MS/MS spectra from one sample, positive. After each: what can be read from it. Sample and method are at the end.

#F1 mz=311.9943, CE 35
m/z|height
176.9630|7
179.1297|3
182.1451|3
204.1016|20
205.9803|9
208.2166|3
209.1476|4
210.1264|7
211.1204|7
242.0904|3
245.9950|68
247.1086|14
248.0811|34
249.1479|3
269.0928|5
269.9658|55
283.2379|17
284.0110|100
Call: Likely inorganic or metal-containing ion. A better scan would help confirm this. Retention 13 s.

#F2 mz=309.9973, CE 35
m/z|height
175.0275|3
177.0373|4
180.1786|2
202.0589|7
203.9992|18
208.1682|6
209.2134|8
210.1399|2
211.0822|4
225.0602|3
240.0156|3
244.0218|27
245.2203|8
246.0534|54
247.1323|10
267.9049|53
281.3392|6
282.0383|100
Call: Likely inorganic or metal-containing ion. A better scan would help confirm this. Retention 14 s.

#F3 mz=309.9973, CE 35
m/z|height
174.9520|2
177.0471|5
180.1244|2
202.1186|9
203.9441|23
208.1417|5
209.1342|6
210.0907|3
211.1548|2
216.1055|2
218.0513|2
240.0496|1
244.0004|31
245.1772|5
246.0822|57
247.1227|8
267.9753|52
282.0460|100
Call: Likely inorganic or metal-containing ion. A better scan would help confirm this. Retention 16 s.

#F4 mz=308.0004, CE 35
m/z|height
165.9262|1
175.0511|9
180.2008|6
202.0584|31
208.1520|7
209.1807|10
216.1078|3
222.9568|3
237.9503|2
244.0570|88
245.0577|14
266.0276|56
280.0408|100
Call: Likely inorganic or metal-containing ion. A better scan would help confirm this. Retention 16 s.

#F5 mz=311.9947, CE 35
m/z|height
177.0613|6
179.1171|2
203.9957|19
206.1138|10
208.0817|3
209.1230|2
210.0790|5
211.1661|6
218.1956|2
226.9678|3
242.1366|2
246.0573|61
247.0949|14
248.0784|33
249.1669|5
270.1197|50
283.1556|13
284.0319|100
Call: Likely inorganic or metal-containing ion. A better scan would help confirm this. Retention 11 s.

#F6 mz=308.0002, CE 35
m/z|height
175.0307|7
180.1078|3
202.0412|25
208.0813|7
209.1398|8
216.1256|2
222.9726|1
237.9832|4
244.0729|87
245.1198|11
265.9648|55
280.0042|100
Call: Likely inorganic or metal-containing ion. A better scan would help confirm this. Retention 12 s.

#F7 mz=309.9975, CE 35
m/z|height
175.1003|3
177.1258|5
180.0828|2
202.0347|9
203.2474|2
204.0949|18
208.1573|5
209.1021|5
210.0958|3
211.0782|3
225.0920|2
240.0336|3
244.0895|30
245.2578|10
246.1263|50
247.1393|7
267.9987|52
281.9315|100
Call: Likely inorganic or metal-containing ion. A better scan would help confirm this. Retention 10 s.

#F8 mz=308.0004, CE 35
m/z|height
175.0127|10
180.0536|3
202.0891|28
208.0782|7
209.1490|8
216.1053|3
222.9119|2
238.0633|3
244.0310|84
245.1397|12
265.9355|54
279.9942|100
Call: Likely inorganic or metal-containing ion. A better scan would help confirm this. Retention 13 s.

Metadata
Source given for the study: Brassica oleracea var. capitata
Instrument: LTQ-FT (Thermo Fisher Scientific)
Run details: cultivar: YR Tenkuu; organism: Brassica oleracea var. capitata; tissue: leaf
Project: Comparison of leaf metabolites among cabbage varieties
